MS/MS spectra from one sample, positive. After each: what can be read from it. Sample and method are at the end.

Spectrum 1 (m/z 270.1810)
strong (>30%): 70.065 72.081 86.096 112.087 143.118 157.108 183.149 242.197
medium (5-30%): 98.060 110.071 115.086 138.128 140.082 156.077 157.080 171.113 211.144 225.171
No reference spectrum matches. Formula: undetermined. By mass alone: 171.113 C8H15N2O2+, 156.077 C6H10N3O2+, 143.118 C7H15N2O+, 140.082 C6H10N3O+, 138.128 C9H16N+, 115.086 C5H11N2O+, 112.087 C5H10N3+, 110.071 C5H8N3+, 98.060 C5H8NO+, 86.096 C5H12N+, 72.081 C4H10N+, 70.065 C4H8N+. Possible markers: 110.071 (histidine immonium), 86.096 (leucine or isoleucine immonium), 70.065 (proline immonium). Eluted at 1.5 min.

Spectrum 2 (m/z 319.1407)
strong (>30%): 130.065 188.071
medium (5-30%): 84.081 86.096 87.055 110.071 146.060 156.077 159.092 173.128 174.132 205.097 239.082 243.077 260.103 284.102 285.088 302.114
[M+H]+ of C15H18N4O4; probably Asn-Trp, NC(=O)CC(N)C(=O)NC(Cc1c[nH]c2ccccc12)C(=O)O or a near isomer. Class: Carboxylic acids and derivatives. Eluted at 1.8 min.
Peak assignments: 84.081 C5H10N+; 86.096 C5H12N+; 87.055 C3H7N2O+; 110.071 C5H8N3+; 130.065 C9H8N+; 146.060 C9H8NO+; 156.077 C6H10N3O2+; 159.092 C10H11N2+; 188.071 C11H10NO2+; 205.097 C11H13N2O2+; 239.082 C14H11N2O2+ (loss of CH8N2O2); 243.077 C13H11N2O3+ (loss of C2H8N2O); 260.103 C13H14N3O3+ (loss of C2H5NO); 284.102 C15H14N3O3+ (loss of H2O + NH3); 302.114 C15H16N3O4+ (loss of NH3)
Structure candidates for C15H18N4O4 [M+H]+, most likely first: Asn-Trp, NC(=O)CC(N)C(=O)NC(Cc1c[nH]c2ccccc12)C(=O)O 0.73; not listed 0.27

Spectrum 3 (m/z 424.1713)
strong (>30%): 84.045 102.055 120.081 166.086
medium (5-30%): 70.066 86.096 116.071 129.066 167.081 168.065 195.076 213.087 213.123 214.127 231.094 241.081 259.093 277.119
Tentatively Glu-Glu-Phe, NC(CCC(=O)O)C(=O)NC(CCC(=O)O)C(=O)NC(Cc1ccccc1)C(=O)O or a related isomer (C19H25N3O8, [M+H]+). Class: Polypeptides. Eluted at 1.6 min.
Peak assignments: 70.066 C4H8N+; 84.045 C4H6NO+; 86.096 C5H12N+; 102.055 C4H8NO2+; 116.071 C5H10NO2+; 120.081 C8H10N+; 129.066 C5H9N2O2+; 166.086 C9H12NO2+; 167.081 C8H11N2O2+; 168.065 C8H10NO3+; 195.076 C9H11N2O3+; 213.087 C9H13N2O4+; 213.123 C10H17N2O3+; 241.081 C10H13N2O5+; 259.093 C10H15N2O6+; 277.119 C14H17N2O4+
Structure candidates for C19H25N3O8 [M+H]+, most likely first: Glu-Glu-Phe, NC(CCC(=O)O)C(=O)NC(CCC(=O)O)C(=O)NC(Cc1ccccc1)C(=O)O 0.67; not listed 0.33

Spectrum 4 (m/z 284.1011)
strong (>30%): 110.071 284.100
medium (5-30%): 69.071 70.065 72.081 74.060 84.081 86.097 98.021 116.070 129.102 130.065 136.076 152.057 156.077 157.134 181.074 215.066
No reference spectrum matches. Formula: undetermined. By mass alone: 156.077 C6H10N3O2+, 136.076 C8H10NO+, 130.065 C9H8N+, 129.102 C6H13N2O+, 116.070 C5H10NO2+, 110.071 C5H8N3+, 86.097 C5H12N+, 84.081 C5H10N+, 74.060 C3H8NO+, 72.081 C4H10N+, 70.065 C4H8N+. Possible markers: 136.076 (tyrosine immonium), 130.065 (indole methylene), 110.071 (histidine immonium). Eluted at 1.5 min.

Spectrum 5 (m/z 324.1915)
strong (>30%): 70.065 227.139 324.189
medium (5-30%): 83.060 84.081 86.097 98.060 110.071 120.081 126.055 130.065 130.086 131.082 136.076 159.076 166.086 195.112 306.145
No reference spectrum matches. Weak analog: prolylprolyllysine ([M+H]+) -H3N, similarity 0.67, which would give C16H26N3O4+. Candidate ion formulas, none certain: C16H26N3O4+ 0.72. Top candidate: [M+H]+ of C16H25N3O4. If C16H26N3O4+: fragment formulas: 227.139 C11H19N2O3+, 195.112 C10H15N2O2+, 166.086 C9H12NO2+, 159.076 C6H11N2O3+, 136.076 C8H10NO+, 131.082 C5H11N2O2+, 130.086 C6H12NO2+, 130.065 C9H8N+, 126.055 C6H8NO2+, 120.081 C8H10N+, 110.071 C5H8N3+, 98.060 C5H8NO+, 86.097 C5H12N+, 84.081 C5H10N+, 83.060 C4H7N2+, 70.065 C4H8N+. Eluted at 1.2 min.

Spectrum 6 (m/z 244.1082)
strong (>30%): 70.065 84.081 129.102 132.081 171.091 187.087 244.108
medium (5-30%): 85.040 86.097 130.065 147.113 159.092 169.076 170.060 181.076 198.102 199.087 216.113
Tentatively Glycyl-tryptophan, NCC(=O)NC(Cc1c[nH]c2ccccc12)C(=O)O or a related isomer (C13H15N3O3, [M+H-H2O]+). Eluted at 1.5 min.
Peak assignments: 70.065 C4H8N+; 84.081 C5H10N+; 85.040 C3H5N2O+; 130.065 C9H8N+; 132.081 C9H10N+; 159.092 C10H11N2+ (loss of C3H3NO2); 169.076 C11H9N2+ (loss of C2H5NO2); 170.060 C11H8NO+ (loss of C2H6N2O); 171.091 C11H11N2+ (loss of C2H3NO2); 181.076 C12H9N2+ (loss of CH5NO2); 187.087 C11H11N2O+ (loss of C2H3NO); 198.102 C12H12N3+ (loss of CH2O2); 199.087 C12H11N2O+ (loss of CH3NO); 216.113 C12H14N3O+ (loss of CO); 244.108 precursor
Structure candidates for C13H15N3O3 [M+H-H2O]+, most likely first: Glycyl-tryptophan, NCC(=O)NC(Cc1c[nH]c2ccccc12)C(=O)O 0.56; not listed 0.44

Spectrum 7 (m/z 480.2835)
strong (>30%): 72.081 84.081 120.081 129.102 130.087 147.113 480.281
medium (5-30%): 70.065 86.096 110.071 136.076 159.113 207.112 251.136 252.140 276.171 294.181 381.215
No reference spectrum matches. Candidate ion formulas, none certain: C26H39N3NaO4+ 0.10. By mass alone: 159.113 C7H15N2O2+, 147.113 C6H15N2O2+, 136.076 C8H10NO+, 130.087 C6H12NO2+, 129.102 C6H13N2O+, 120.081 C8H10N+, 110.071 C5H8N3+, 86.096 C5H12N+, 84.081 C5H10N+, 72.081 C4H10N+, 70.065 C4H8N+. Possible markers: 120.081 (phenylalanine immonium), 110.071 (histidine immonium), 86.096 (leucine or isoleucine immonium). Eluted at 1.0 min.

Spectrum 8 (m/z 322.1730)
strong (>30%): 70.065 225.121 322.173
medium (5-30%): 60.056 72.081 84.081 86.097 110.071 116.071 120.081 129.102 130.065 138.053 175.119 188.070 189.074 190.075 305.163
Ion C14H25N3NaO4+, likely [M+Na]+ of C14H25N3O4; structure open. Eluted at 1.8 min.
Peak assignments: 70.065 C4H8N+; 72.081 C4H10N+; 84.081 C5H10N+; 86.097 C5H12N+; 110.071 C5H8N3+; 116.071 C5H10NO2+; 120.081 C8H10N+; 129.102 C6H13N2O+; 130.065 C9H8N+; 138.053 C5H9NNaO2+; 188.070 C11H10NO2+; 225.121 C9H18N2NaO3+ (loss of C5H7NO); 322.173 precursor
Structure candidates for C14H25N3O4 [M+Na]+, most likely first: Leu-Ala-Pro, CC(C)CC(N)C(=O)NC(C)C(=O)N1CCCC1C(=O)O 0.15; Ile-Ala-Pro, CCC(C)C(N)C(=O)NC(C)C(=O)N1CCCC1C(=O)O 0.15; not listed 0.70

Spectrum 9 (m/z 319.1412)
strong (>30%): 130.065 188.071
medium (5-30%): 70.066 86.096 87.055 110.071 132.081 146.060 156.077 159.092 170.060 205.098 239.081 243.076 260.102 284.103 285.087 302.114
[M+H]+ of C15H18N4O4; probably Asn-Trp, NC(=O)CC(N)C(=O)NC(Cc1c[nH]c2ccccc12)C(=O)O or a near isomer. Class: Carboxylic acids and derivatives. Eluted at 1.4 min.
Peak assignments: 70.066 C4H8N+; 86.096 C5H12N+; 87.055 C3H7N2O+; 110.071 C5H8N3+; 130.065 C9H8N+; 132.081 C9H10N+; 146.060 C9H8NO+; 156.077 C6H10N3O2+; 159.092 C10H11N2+; 170.060 C11H8NO+; 188.071 C11H10NO2+; 205.098 C11H13N2O2+; 239.081 C14H11N2O2+ (loss of CH8N2O2); 243.076 C13H11N2O3+ (loss of C2H8N2O); 260.102 C13H14N3O3+ (loss of C2H5NO); 284.103 C15H14N3O3+ (loss of H2O + NH3); 302.114 C15H16N3O4+ (loss of NH3)
Structure candidates for C15H18N4O4 [M+H]+, most likely first: Asn-Trp, NC(=O)CC(N)C(=O)NC(Cc1c[nH]c2ccccc12)C(=O)O 0.73; not listed 0.27

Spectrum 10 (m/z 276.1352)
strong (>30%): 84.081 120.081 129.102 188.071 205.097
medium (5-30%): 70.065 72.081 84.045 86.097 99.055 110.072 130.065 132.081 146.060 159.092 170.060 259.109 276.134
Best ion formula, uncertain: C14H18N3O3+. A better scan would help confirm this. Eluted at 1.9 min.
Peak assignments: 70.065 C4H8N+; 72.081 C4H10N+; 84.045 C4H6NO+; 84.081 C5H10N+; 86.097 C5H12N+; 99.055 C4H7N2O+; 110.072 C5H8N3+; 120.081 C8H10N+; 129.102 C6H13N2O+; 130.065 C9H8N+; 132.081 C9H10N+; 146.060 C9H8NO+; 159.092 C10H11N2+; 170.060 C11H8NO+; 188.071 C11H10NO2+ (loss of C3H8N2O); 205.097 C11H13N2O2+ (loss of C3H5NO); 276.134 precursor
Structure candidates for C14H17N3O3 [M+H]+, most likely first: Alanyl-tryptophan, CC(N)C(=O)NC(Cc1c[nH]c2ccccc12)C(=O)O 0.35; CC(N)C(=O)NC(Cc1cc2ccccc2[nH]1)C(=O)O 0.03; not listed 0.62

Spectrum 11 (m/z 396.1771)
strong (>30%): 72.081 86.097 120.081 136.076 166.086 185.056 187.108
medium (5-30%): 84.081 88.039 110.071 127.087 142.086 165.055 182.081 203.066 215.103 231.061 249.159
Tentatively Asp-Val-Tyr, CC(C)C(NC(=O)C(N)CC(=O)O)C(=O)NC(Cc1ccc(O)cc1)C(=O)O or a related isomer (C18H25N3O7, [M+H]+). Class: Polypeptides. Eluted at 1.1 min.
Peak assignments: 72.081 C4H10N+; 84.081 C5H10N+; 86.097 C5H12N+; 88.039 C3H6NO2+; 110.071 C5H8N3+; 120.081 C8H10N+; 127.087 C6H11N2O+; 136.076 C8H10NO+; 142.086 C7H12NO2+; 165.055 C9H9O3+; 166.086 C9H12NO2+; 182.081 C9H12NO3+; 185.056 C7H9N2O4+; 187.108 C8H15N2O3+; 203.066 C7H11N2O5+; 215.103 C9H15N2O4+; 231.061 C8H11N2O6+; 249.159 C14H21N2O2+
Structure candidates for C18H25N3O7 [M+H]+, most likely first: Asp-Val-Tyr, CC(C)C(NC(=O)C(N)CC(=O)O)C(=O)NC(Cc1ccc(O)cc1)C(=O)O 0.57; Val-Asp-Tyr, CC(C)C(N)C(=O)NC(CC(=O)O)C(=O)NC(Cc1ccc(O)cc1)C(=O)O 0.06; not listed 0.37

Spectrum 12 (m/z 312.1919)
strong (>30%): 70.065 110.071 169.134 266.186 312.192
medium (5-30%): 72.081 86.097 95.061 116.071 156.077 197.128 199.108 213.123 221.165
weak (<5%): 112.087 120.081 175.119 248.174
[M+H]+ of C15H25N3O4; probably Val-pro-pro, CC(C)C(N)C(=O)N1CCCC1C(=O)N1CCCC1C(=O)O or a near isomer. Class: Polypeptides. A better scan would help confirm this. Eluted at 1.1 min.
Peak assignments: 70.065 C4H8N+; 72.081 C4H10N+; 86.097 C5H12N+; 95.061 C5H7N2+; 110.071 C5H8N3+; 112.087 C5H10N3+; 116.071 C5H10NO2+; 120.081 C8H10N+; 156.077 C6H10N3O2+; 169.134 C9H17N2O+; 197.128 C10H17N2O2+; 199.108 C9H15N2O3+; 213.123 C10H17N2O3+ (loss of C5H9NO); 221.165 C13H21N2O+ (loss of C2H5NO3); 266.186 C14H24N3O2+ (loss of CH2O2); 312.192 precursor
Structure candidates for C15H25N3O4 [M+H]+, most likely first: Val-pro-pro, CC(C)C(N)C(=O)N1CCCC1C(=O)N1CCCC1C(=O)O 0.86; not listed 0.14

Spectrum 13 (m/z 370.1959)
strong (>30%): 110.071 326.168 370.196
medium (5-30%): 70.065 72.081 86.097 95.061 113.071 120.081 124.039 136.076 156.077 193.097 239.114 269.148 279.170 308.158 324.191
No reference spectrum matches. Formula: undetermined. Neutral losses: CH2O2 to 324.191. By mass alone: 156.077 C6H10N3O2+, 136.076 C8H10NO+, 124.039 C6H6NO2+, 120.081 C8H10N+, 113.071 C5H9N2O+, 110.071 C5H8N3+, 95.061 C5H7N2+, 86.097 C5H12N+, 72.081 C4H10N+, 70.065 C4H8N+. Possible markers: 136.076 (tyrosine immonium), 110.071 (histidine immonium), 86.097 (leucine or isoleucine immonium). Eluted at 1.3 min.

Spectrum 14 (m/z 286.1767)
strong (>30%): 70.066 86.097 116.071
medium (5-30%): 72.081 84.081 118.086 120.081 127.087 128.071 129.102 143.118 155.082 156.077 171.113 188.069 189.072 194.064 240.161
Ion C13H24N3O4+, likely [M+H]+ of C13H23N3O4; structure open. Eluted at 1.7 min.
Peak assignments: 70.066 C4H8N+; 72.081 C4H10N+; 84.081 C5H10N+; 86.097 C5H12N+; 116.071 C5H10NO2+; 118.086 C5H12NO2+; 120.081 C8H10N+; 127.087 C6H11N2O+; 128.071 C6H10NO2+; 129.102 C6H13N2O+; 143.118 C7H15N2O+; 155.082 C7H11N2O2+; 156.077 C6H10N3O2+; 171.113 C8H15N2O2+
Structure candidates for C13H23N3O4 [M+H]+, most likely first: Gly-Pro-Ile, CCC(C)C(NC(=O)C1CCCN1C(=O)CN)C(=O)O 0.14; Gly-Pro-Leu, CC(C)CC(NC(=O)C1CCCN1C(=O)CN)C(=O)O 0.10; not listed 0.76

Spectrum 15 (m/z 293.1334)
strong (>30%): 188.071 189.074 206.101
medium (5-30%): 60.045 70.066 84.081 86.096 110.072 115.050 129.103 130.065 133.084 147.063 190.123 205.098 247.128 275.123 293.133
Tentatively NC(CO)C(=O)NC(Cc1c[nH]c2ccccc12)C(=O)O or a related isomer (C14H17N3O4, [M+H]+). What was isolated is the M+1 isotope of that ion. Eluted at 1.4 min.

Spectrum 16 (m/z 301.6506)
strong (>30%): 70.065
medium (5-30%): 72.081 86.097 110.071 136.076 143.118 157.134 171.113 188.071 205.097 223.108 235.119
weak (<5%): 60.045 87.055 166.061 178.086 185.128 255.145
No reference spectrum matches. Formula: undetermined. By mass alone: 86.097 C5H12N+, 72.081 C4H10N+, 70.065 C4H8N+. Possible markers: 70.065 (proline immonium). Eluted at 2.1 min.

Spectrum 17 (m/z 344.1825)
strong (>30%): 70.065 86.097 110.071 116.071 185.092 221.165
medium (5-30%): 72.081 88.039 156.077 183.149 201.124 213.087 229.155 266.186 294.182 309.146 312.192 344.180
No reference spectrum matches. Candidate ion formulas, none certain: C15H26N3O6+ 0.48. By mass alone: 156.077 C6H10N3O2+, 116.071 C5H10NO2+, 110.071 C5H8N3+, 88.039 C3H6NO2+, 86.097 C5H12N+, 72.081 C4H10N+, 70.065 C4H8N+. Possible markers: 110.071 (histidine immonium), 86.097 (leucine or isoleucine immonium), 70.065 (proline immonium). Eluted at 1.6 min.

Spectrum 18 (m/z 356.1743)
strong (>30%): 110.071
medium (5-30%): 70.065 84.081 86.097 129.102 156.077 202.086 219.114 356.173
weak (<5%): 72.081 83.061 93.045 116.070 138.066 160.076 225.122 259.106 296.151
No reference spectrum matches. Candidate ion formulas, none certain: C15H26N5O3S+ 0.30. By mass alone: 129.102 C6H13N2O+, 110.071 C5H8N3+, 86.097 C5H12N+, 84.081 C5H10N+, 70.065 C4H8N+. Possible markers: 110.071 (histidine immonium). Eluted at 2.0 min.

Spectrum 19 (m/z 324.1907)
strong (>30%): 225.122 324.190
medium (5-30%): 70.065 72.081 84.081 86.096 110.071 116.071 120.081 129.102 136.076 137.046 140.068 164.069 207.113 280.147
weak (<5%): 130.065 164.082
Best ion formula, uncertain: C14H27N3NaO4+. Eluted at 1.9 min.
Peak assignments: 70.065 C4H8N+; 72.081 C4H10N+; 84.081 C5H10N+; 86.096 C5H12N+; 110.071 C5H8N3+; 116.071 C5H10NO2+; 120.081 C8H10N+; 129.102 C6H13N2O+; 130.065 C9H8N+; 136.076 C8H10NO+; 140.068 C5H11NNaO2+; 164.069 C7H11NNaO2+; 164.082 C8H10N3O+; 207.113 C11H15N2O2+; 225.122 C9H18N2NaO3+ (loss of C5H9NO); 324.190 precursor

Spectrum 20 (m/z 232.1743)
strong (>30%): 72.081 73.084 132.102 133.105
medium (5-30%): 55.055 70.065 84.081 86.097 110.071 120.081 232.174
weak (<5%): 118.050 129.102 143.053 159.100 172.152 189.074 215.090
Ion C11H23N2O3+, likely [M+H]+ of C11H22N2O3; structure open. Class: Carboxylic acids and derivatives. What was isolated is the M+1 isotope of that ion. Eluted at 2.0 min.

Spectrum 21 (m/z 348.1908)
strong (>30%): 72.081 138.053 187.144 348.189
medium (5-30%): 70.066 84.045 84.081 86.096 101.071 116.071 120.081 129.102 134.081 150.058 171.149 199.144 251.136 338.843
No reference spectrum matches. Formula: undetermined. By mass alone: 171.149 C9H19N2O+, 134.081 C5H12NO3+, 129.102 C6H13N2O+, 120.081 C8H10N+, 116.071 C5H10NO2+, 101.071 C4H9N2O+, 86.096 C5H12N+, 84.081 C5H10N+, 84.045 C4H6NO+, 72.081 C4H10N+, 70.066 C4H8N+. Possible markers: 120.081 (phenylalanine immonium), 86.096 (leucine or isoleucine immonium), 84.081 (lysine or pipecolate immonium). Eluted at 1.5 min.

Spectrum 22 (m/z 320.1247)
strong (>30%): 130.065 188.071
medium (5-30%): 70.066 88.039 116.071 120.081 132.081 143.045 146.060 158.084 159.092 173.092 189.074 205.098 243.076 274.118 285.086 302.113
Tentatively aspartyltryptophan, NC(CC(=O)O)C(=O)NC(Cc1c[nH]c2ccccc12)C(=O)O or a related isomer (C15H17N3O5, [M+H]+). Class: Carboxylic acids and derivatives. Eluted at 1.7 min.
Peak assignments: 70.066 C4H8N+; 88.039 C3H6NO2+; 116.071 C5H10NO2+; 120.081 C8H10N+; 130.065 C9H8N+; 132.081 C9H10N+; 143.045 C5H7N2O3+; 146.060 C9H8NO+; 159.092 C10H11N2+; 173.092 C7H13N2O3+; 188.071 C11H10NO2+; 205.098 C11H13N2O2+; 243.076 C13H11N2O3+ (loss of C2H7NO2); 274.118 C14H16N3O3+ (loss of CH2O2); 302.113 C15H16N3O4+ (loss of H2O)
Structure candidates for C15H17N3O5 [M+H]+, most likely first: aspartyltryptophan, NC(CC(=O)O)C(=O)NC(Cc1c[nH]c2ccccc12)C(=O)O 0.53; NC(CC(=O)NC(Cc1c[nH]c2ccccc12)C(=O)O)C(=O)O 0.04; not listed 0.43

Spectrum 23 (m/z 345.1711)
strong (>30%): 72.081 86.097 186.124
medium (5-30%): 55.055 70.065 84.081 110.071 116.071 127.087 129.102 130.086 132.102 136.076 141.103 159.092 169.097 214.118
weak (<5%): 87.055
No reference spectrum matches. Formula: undetermined. By mass alone: 159.092 C10H11N2+, 141.103 C7H13N2O+, 136.076 C8H10NO+, 132.102 C6H14NO2+, 130.086 C6H12NO2+, 129.102 C6H13N2O+, 127.087 C6H11N2O+, 116.071 C5H10NO2+, 110.071 C5H8N3+, 86.097 C5H12N+, 84.081 C5H10N+, 72.081 C4H10N+, 70.065 C4H8N+, 55.055 C4H7+. Possible markers: 86.097 (leucine or isoleucine immonium), 84.081 (lysine or pipecolate immonium), 70.065 (proline immonium). Eluted at 2.0 min.

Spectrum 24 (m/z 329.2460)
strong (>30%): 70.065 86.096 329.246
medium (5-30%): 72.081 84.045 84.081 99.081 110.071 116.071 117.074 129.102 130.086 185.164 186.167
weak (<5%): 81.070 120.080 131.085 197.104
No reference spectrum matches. Formula: undetermined. By mass alone: 131.085 C10H11+, 129.102 C6H13N2O+, 120.080 C8H10N+, 116.071 C5H10NO2+, 110.071 C5H8N3+, 99.081 C6H11O+, 86.096 C5H12N+, 84.081 C5H10N+, 84.045 C4H6NO+, 81.070 C6H9+, 72.081 C4H10N+, 70.065 C4H8N+. Possible markers: 110.071 (histidine immonium), 86.096 (leucine or isoleucine immonium), 84.081 (lysine or pipecolate immonium). Eluted at 1.9 min.

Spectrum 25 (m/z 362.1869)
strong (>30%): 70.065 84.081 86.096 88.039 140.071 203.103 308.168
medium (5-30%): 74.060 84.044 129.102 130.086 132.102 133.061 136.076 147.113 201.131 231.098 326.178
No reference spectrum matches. Formula: undetermined. By mass alone: 147.113 C6H15N2O2+, 140.071 C7H10NO2+, 136.076 C8H10NO+, 132.102 C6H14NO2+, 130.086 C6H12NO2+, 129.102 C6H13N2O+, 88.039 C3H6NO2+, 86.096 C5H12N+, 84.081 C5H10N+, 84.044 C4H6NO+, 74.060 C3H8NO+, 70.065 C4H8N+. Possible markers: 136.076 (tyrosine immonium), 86.096 (leucine or isoleucine immonium), 84.081 (lysine or pipecolate immonium). Eluted at 1.1 min.

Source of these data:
Source given for the study: environmental samples
Mass spectrometer: Q Exactive
Preparation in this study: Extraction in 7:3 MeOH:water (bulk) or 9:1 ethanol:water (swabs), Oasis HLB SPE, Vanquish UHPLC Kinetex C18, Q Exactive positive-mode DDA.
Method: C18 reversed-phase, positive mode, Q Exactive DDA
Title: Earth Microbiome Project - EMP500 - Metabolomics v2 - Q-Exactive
